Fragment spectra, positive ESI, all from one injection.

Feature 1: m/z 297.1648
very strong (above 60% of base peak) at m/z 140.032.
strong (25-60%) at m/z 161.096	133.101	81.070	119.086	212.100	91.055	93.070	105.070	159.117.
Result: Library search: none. Formula: undetermined. By mass alone: 161.096 C11H13O+, 159.117 C12H15+, 133.101 C10H13+, 119.086 C9H11+, 105.070 C8H9+, 93.070 C7H9+, 91.055 C7H7+, 81.070 C6H9+. Often a marker: 91.055 (benzyl or tropylium); isomers are possible. RT 8.8 min.

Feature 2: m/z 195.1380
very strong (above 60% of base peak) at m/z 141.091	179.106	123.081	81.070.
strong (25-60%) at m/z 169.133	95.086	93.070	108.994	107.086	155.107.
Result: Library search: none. Formula: undetermined. By mass alone: 155.107 C9H15O2+, 141.091 C8H13O2+, 123.081 C8H11O+, 107.086 C8H11+, 95.086 C7H11+, 93.070 C7H9+, 81.070 C6H9+. RT 8.8 min.

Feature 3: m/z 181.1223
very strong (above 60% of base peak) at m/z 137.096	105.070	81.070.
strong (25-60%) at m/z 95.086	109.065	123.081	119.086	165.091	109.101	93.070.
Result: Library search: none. Formula: undetermined. By mass alone: 137.096 C9H13O+, 123.081 C8H11O+, 119.086 C9H11+, 109.101 C8H13+, 109.065 C7H9O+, 105.070 C8H9+, 95.086 C7H11+, 93.070 C7H9+, 81.070 C6H9+. RT 8.8 min.

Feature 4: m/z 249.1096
very strong (above 60% of base peak) at m/z 249.109 [C12H18NaO4+ precursor].
medium (5-25%) at m/z 208.130	203.082	91.055 [C7H7+]	105.070 [C8H9+]	93.070 [C7H9+]	81.070 [C6H9+]	119.086 [C9H11+]	107.086 [C8H11+]	79.055 [C6H7+].
Result: C12H18NaO4+; most likely C12H18O4 as [M+Na]+. No structure assigned. A better scan would help confirm this. (p = 0.80). RT 8.8 min.

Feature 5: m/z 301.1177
very strong (above 60% of base peak) at m/z 121.029 [C7H5O2+]	197.081 [C10H13O4+].
strong (25-60%) at m/z 256.096.
medium (5-25%) at m/z 153.091 [C9H13O2+]	95.050 [C6H7O+]	238.216	242.100	86.097	81.070 [C6H9+]	162.055 [C9H8NO2+].
Result: Ion formula probably C16H17N2O4+. (p = 0.63). RT 8.8 min.

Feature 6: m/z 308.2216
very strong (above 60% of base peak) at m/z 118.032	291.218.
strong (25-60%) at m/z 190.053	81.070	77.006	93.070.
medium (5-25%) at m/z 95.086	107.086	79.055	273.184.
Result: C18H30NO3+; most likely C18H26O3 as [M+NH4]+. No structure assigned. RT 8.8 min.

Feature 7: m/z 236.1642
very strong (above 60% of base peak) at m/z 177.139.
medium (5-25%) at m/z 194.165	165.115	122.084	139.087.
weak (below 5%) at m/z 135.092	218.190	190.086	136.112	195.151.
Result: Ion formula probably C14H22NO2+. RT 8.8 min.

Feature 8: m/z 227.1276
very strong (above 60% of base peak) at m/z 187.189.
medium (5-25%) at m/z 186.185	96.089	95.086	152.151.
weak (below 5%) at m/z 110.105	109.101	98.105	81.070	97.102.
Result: Ion formula C12H19O4+; adduct and structure open. A better scan would help confirm this. Some main peaks are unassigned, so the spectrum may be mixed. RT 8.9 min.

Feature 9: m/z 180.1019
very strong (above 60% of base peak) at m/z 163.095.
strong (25-60%) at m/z 164.070 [C9H10NO2+]	107.086 [C8H11+]	113.079.
medium (5-25%) at m/z 93.070 [C7H9+]	121.101 [C9H13+]	95.086 [C7H11+]	112.076 [C6H10NO+]	139.095	81.070 [C6H9+].
Result: C10H14NO2+; most likely C10H13NO2 as [M+H]+. No structure assigned. A better scan would help confirm this. (p = 0.78). RT 8.9 min.

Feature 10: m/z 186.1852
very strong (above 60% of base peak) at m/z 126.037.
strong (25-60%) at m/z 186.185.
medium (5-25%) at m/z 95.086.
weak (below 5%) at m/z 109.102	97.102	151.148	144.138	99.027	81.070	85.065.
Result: Ion formula probably C11H24NO+. Some main peaks are unassigned, so the spectrum may be mixed. RT 8.9 min.

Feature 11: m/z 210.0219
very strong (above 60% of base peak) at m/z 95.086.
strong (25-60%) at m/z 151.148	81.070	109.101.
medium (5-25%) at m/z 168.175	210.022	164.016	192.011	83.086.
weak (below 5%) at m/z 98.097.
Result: Ion formula probably C9H8NO3S+. This spectrum alone may not be enough to confirm it. Some main peaks are unassigned, so the spectrum may be mixed. RT 8.9 min.

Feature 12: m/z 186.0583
very strong (above 60% of base peak) at m/z 126.037 [C6H8NS+ (piece *CCc1scnc1C)].
medium (5-25%) at m/z 186.058 [C8H12NO2S+ precursor]	95.086 [C7H11+].
weak (below 5%) at m/z 81.070 [C6H9+]	168.138	109.101	144.138	99.027	151.148	97.102.
Result: [M+H]+ of C8H11NO2S, probably CC(=O)OCCc1scnc1C. (p = 0.76). RT 8.9 min.
Candidates for C8H11NO2S [M+H]+, with the chance of each: CC(=O)OCCc1scnc1C, p=76%; something else, p=24%

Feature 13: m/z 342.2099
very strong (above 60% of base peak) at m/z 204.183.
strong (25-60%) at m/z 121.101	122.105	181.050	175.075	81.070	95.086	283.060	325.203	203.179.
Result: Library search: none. Formula: undetermined. By mass alone: 121.101 C9H13+, 95.086 C7H11+, 81.070 C6H9+. RT 8.9 min.

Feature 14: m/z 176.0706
very strong (above 60% of base peak) at m/z 160.076.
strong (25-60%) at m/z 150.055 [C8H8NO2+]	130.065 [C9H8N+]	132.081 [C9H10N+]	150.090	132.072	118.066 [C8H8N+].
medium (5-25%) at m/z 136.075	134.060 [C8H8NO+]	91.055 [C7H7+].
Result: Ion formula C10H10NO2+; adduct and structure open. (p = 1.00). RT 8.9 min.

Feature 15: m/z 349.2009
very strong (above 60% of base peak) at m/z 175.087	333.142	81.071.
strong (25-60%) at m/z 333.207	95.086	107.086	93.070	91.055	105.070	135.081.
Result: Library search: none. Formula: undetermined. By mass alone: 135.081 C9H11O+, 107.086 C8H11+, 105.070 C8H9+, 95.086 C7H11+, 93.070 C7H9+, 91.055 C7H7+. Often a marker: 91.055 (benzyl or tropylium); isomers are possible. RT 9.0 min.

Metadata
Organism: Streptomyces scabies
Acquired on: Q Exactive
Sample metadata: extract: methanol; genotype: knockout; medium: OBA
Data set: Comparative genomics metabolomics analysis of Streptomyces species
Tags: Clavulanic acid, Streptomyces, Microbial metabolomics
